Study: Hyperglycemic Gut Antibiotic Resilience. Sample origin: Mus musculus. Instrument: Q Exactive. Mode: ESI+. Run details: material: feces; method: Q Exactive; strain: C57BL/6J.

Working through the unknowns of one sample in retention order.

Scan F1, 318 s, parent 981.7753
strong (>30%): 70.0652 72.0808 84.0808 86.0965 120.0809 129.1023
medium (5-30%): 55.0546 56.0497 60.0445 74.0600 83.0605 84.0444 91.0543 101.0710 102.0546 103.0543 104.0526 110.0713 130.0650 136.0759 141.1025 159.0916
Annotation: Fragments with one fitting formula: 86.0965 C5H12N+, 84.0808 C5H10N+, 84.0444 C4H6NO+, 72.0808 C4H10N+, 70.0652 C4H8N+. Often a marker: 86.0965 (leucine or isoleucine immonium), 84.0808 (lysine or pipecolate immonium), 84.0444 (glutamate or glutamine fragment); isomers are possible.

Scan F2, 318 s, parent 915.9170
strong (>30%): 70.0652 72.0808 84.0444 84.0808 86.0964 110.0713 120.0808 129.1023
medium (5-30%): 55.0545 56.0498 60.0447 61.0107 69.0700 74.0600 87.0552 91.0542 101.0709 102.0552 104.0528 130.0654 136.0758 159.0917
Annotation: Fragments with one fitting formula: 86.0964 C5H12N+, 84.0808 C5H10N+, 84.0444 C4H6NO+, 72.0808 C4H10N+, 70.0652 C4H8N+. Often a marker: 86.0964 (leucine or isoleucine immonium), 84.0808 (lysine or pipecolate immonium), 84.0444 (glutamate or glutamine fragment); isomers are possible.

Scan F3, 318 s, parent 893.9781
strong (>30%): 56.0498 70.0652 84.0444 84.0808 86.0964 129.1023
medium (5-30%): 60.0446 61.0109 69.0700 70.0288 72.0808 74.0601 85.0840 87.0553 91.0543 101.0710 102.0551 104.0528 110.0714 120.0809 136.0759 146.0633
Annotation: Fragments with one fitting formula: 86.0964 C5H12N+, 84.0808 C5H10N+, 84.0444 C4H6NO+, 70.0652 C4H8N+, 56.0498 C3H6N+. Often a marker: 86.0964 (leucine or isoleucine immonium), 84.0808 (lysine or pipecolate immonium), 84.0444 (glutamate or glutamine fragment); isomers are possible.

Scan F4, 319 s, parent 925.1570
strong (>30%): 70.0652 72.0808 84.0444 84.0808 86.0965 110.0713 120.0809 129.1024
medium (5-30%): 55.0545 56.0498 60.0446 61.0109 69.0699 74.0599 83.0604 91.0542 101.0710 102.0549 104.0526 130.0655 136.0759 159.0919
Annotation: Fragments with one fitting formula: 110.0713 C5H8N3+, 86.0965 C5H12N+, 84.0808 C5H10N+, 72.0808 C4H10N+, 70.0652 C4H8N+. Often a marker: 110.0713 (histidine immonium), 86.0965 (leucine or isoleucine immonium), 84.0808 (lysine or pipecolate immonium); isomers are possible.

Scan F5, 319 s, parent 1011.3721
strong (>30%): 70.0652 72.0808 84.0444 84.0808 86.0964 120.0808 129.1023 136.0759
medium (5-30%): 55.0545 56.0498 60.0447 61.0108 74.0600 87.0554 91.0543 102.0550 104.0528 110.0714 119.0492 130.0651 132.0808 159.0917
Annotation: Fragments with one fitting formula: 86.0964 C5H12N+, 84.0808 C5H10N+, 84.0444 C4H6NO+, 72.0808 C4H10N+, 70.0652 C4H8N+. Often a marker: 86.0964 (leucine or isoleucine immonium), 84.0808 (lysine or pipecolate immonium), 84.0444 (glutamate or glutamine fragment); isomers are possible.

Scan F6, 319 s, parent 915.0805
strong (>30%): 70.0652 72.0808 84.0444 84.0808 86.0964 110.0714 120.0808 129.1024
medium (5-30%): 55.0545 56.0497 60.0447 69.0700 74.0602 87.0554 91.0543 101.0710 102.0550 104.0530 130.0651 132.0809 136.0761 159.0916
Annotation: Fragments with one fitting formula: 86.0964 C5H12N+, 84.0808 C5H10N+, 84.0444 C4H6NO+, 72.0808 C4H10N+, 70.0652 C4H8N+. Often a marker: 86.0964 (leucine or isoleucine immonium), 84.0808 (lysine or pipecolate immonium), 84.0444 (glutamate or glutamine fragment); isomers are possible.

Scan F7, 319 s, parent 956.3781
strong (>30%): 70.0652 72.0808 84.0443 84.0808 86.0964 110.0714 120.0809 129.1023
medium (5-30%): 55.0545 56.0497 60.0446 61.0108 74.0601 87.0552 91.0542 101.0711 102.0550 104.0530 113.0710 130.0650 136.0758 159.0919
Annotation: Fragments with one fitting formula: 110.0714 C5H8N3+, 86.0964 C5H12N+, 84.0808 C5H10N+, 72.0808 C4H10N+, 70.0652 C4H8N+. Often a marker: 110.0714 (histidine immonium), 86.0964 (leucine or isoleucine immonium), 84.0808 (lysine or pipecolate immonium); isomers are possible.

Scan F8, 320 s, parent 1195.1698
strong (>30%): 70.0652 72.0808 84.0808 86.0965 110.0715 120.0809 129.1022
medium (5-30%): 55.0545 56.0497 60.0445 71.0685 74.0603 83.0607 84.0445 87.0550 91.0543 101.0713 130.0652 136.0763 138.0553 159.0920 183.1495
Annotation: Fragments with one fitting formula: 86.0965 C5H12N+, 84.0808 C5H10N+, 84.0445 C4H6NO+, 72.0808 C4H10N+, 70.0652 C4H8N+. Often a marker: 86.0965 (leucine or isoleucine immonium), 84.0808 (lysine or pipecolate immonium), 84.0445 (glutamate or glutamine fragment); isomers are possible.

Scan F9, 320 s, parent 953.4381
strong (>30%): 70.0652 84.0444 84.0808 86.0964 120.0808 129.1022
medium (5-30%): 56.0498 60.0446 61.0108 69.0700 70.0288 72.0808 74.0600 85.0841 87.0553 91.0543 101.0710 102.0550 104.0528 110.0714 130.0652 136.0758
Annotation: Fragments with one fitting formula: 86.0964 C5H12N+, 84.0808 C5H10N+, 84.0444 C4H6NO+, 70.0652 C4H8N+, 56.0498 C3H6N+. Often a marker: 86.0964 (leucine or isoleucine immonium), 84.0808 (lysine or pipecolate immonium), 84.0444 (glutamate or glutamine fragment); isomers are possible.

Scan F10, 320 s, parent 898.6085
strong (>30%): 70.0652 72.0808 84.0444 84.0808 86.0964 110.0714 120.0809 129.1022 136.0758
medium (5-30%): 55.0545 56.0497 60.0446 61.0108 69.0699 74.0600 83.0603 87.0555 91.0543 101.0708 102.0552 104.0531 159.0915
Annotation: Fragments with one fitting formula: 110.0714 C5H8N3+, 86.0964 C5H12N+, 84.0808 C5H10N+, 72.0808 C4H10N+, 70.0652 C4H8N+. Often a marker: 110.0714 (histidine immonium), 86.0964 (leucine or isoleucine immonium), 84.0808 (lysine or pipecolate immonium); isomers are possible.

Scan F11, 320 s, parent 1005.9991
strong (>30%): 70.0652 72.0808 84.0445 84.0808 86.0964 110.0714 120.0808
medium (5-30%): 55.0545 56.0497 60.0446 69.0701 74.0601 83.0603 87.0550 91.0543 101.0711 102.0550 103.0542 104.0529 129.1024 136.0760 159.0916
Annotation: Fragments with one fitting formula: 86.0964 C5H12N+, 84.0808 C5H10N+, 84.0445 C4H6NO+, 72.0808 C4H10N+, 70.0652 C4H8N+. Often a marker: 86.0964 (leucine or isoleucine immonium), 84.0808 (lysine or pipecolate immonium), 84.0445 (glutamate or glutamine fragment); isomers are possible.

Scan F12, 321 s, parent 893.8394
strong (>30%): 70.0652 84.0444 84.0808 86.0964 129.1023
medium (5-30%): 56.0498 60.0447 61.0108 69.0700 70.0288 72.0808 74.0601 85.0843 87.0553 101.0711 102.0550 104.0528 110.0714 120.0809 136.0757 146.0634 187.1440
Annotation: Fragments with one fitting formula: 86.0964 C5H12N+, 84.0808 C5H10N+, 84.0444 C4H6NO+, 70.0652 C4H8N+, 56.0498 C3H6N+. Often a marker: 86.0964 (leucine or isoleucine immonium), 84.0808 (lysine or pipecolate immonium), 84.0444 (glutamate or glutamine fragment); isomers are possible.

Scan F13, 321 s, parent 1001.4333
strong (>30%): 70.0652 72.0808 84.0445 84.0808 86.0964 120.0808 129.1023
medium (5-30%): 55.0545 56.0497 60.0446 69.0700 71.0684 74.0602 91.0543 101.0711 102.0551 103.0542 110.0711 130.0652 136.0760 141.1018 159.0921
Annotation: Fragments with one fitting formula: 86.0964 C5H12N+, 84.0808 C5H10N+, 84.0445 C4H6NO+, 72.0808 C4H10N+, 70.0652 C4H8N+. Often a marker: 86.0964 (leucine or isoleucine immonium), 84.0808 (lysine or pipecolate immonium), 84.0445 (glutamate or glutamine fragment); isomers are possible.

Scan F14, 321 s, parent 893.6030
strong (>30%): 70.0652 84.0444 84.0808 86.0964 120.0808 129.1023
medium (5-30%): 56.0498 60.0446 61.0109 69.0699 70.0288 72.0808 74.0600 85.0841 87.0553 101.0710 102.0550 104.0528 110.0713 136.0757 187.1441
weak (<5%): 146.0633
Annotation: Fragments with one fitting formula: 86.0964 C5H12N+, 84.0808 C5H10N+, 84.0444 C4H6NO+, 70.0652 C4H8N+, 56.0498 C3H6N+. Often a marker: 86.0964 (leucine or isoleucine immonium), 84.0808 (lysine or pipecolate immonium), 84.0444 (glutamate or glutamine fragment); isomers are possible.

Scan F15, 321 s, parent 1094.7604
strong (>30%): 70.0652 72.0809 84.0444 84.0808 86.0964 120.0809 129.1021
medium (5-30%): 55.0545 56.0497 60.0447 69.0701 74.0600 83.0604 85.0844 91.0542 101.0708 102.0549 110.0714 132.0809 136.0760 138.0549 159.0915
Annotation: Fragments with one fitting formula: 86.0964 C5H12N+, 84.0808 C5H10N+, 84.0444 C4H6NO+, 72.0809 C4H10N+, 70.0652 C4H8N+. Often a marker: 86.0964 (leucine or isoleucine immonium), 84.0808 (lysine or pipecolate immonium), 84.0444 (glutamate or glutamine fragment); isomers are possible.

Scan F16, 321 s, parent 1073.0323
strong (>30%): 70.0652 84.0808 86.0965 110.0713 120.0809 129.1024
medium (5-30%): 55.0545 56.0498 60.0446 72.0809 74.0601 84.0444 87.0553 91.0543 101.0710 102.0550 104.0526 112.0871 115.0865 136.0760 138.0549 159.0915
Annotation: Fragments with one fitting formula: 110.0713 C5H8N3+, 86.0965 C5H12N+, 84.0808 C5H10N+, 72.0809 C4H10N+, 70.0652 C4H8N+. Often a marker: 110.0713 (histidine immonium), 86.0965 (leucine or isoleucine immonium), 84.0808 (lysine or pipecolate immonium); isomers are possible.

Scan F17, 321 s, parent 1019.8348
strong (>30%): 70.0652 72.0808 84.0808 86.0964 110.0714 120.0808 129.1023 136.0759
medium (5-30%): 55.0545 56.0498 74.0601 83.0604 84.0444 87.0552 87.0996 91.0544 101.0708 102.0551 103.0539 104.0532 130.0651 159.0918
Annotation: Fragments with one fitting formula: 86.0964 C5H12N+, 84.0808 C5H10N+, 84.0444 C4H6NO+, 72.0808 C4H10N+, 70.0652 C4H8N+. Often a marker: 86.0964 (leucine or isoleucine immonium), 84.0808 (lysine or pipecolate immonium), 84.0444 (glutamate or glutamine fragment); isomers are possible.

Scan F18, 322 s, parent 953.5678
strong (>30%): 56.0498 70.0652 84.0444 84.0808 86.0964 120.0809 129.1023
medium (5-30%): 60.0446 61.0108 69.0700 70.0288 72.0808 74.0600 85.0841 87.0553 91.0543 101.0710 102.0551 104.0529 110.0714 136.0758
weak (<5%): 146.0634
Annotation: Fragments with one fitting formula: 86.0964 C5H12N+, 84.0808 C5H10N+, 84.0444 C4H6NO+, 70.0652 C4H8N+, 56.0498 C3H6N+. Often a marker: 86.0964 (leucine or isoleucine immonium), 84.0808 (lysine or pipecolate immonium), 84.0444 (glutamate or glutamine fragment); isomers are possible.

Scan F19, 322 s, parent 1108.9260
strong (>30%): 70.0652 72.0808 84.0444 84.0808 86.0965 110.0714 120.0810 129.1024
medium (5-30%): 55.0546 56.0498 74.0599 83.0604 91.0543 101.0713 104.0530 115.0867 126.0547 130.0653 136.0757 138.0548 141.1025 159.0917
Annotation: Fragments with one fitting formula: 110.0714 C5H8N3+, 86.0965 C5H12N+, 84.0808 C5H10N+, 72.0808 C4H10N+, 70.0652 C4H8N+. Often a marker: 110.0714 (histidine immonium), 86.0965 (leucine or isoleucine immonium), 84.0808 (lysine or pipecolate immonium); isomers are possible.

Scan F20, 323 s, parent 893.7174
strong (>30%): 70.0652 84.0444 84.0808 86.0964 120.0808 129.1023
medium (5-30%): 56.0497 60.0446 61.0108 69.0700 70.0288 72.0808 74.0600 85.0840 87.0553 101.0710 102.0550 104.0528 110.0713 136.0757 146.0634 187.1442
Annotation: Fragments with one fitting formula: 86.0964 C5H12N+, 84.0808 C5H10N+, 84.0444 C4H6NO+, 70.0652 C4H8N+, 56.0497 C3H6N+. Often a marker: 86.0964 (leucine or isoleucine immonium), 84.0808 (lysine or pipecolate immonium), 84.0444 (glutamate or glutamine fragment); isomers are possible.

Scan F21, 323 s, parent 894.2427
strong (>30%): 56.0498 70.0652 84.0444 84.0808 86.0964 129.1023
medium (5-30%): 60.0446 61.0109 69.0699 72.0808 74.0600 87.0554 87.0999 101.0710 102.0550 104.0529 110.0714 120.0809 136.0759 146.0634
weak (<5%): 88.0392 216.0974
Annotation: Fragments with one fitting formula: 86.0964 C5H12N+, 84.0808 C5H10N+, 84.0444 C4H6NO+, 70.0652 C4H8N+, 56.0498 C3H6N+. Often a marker: 86.0964 (leucine or isoleucine immonium), 84.0808 (lysine or pipecolate immonium), 84.0444 (glutamate or glutamine fragment); isomers are possible.

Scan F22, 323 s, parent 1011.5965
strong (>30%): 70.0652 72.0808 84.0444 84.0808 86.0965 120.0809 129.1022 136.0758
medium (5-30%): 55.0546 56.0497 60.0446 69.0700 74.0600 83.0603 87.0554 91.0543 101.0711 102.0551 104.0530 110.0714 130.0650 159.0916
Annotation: Fragments with one fitting formula: 86.0965 C5H12N+, 84.0808 C5H10N+, 84.0444 C4H6NO+, 72.0808 C4H10N+, 70.0652 C4H8N+. Often a marker: 86.0965 (leucine or isoleucine immonium), 84.0808 (lysine or pipecolate immonium), 84.0444 (glutamate or glutamine fragment); isomers are possible.
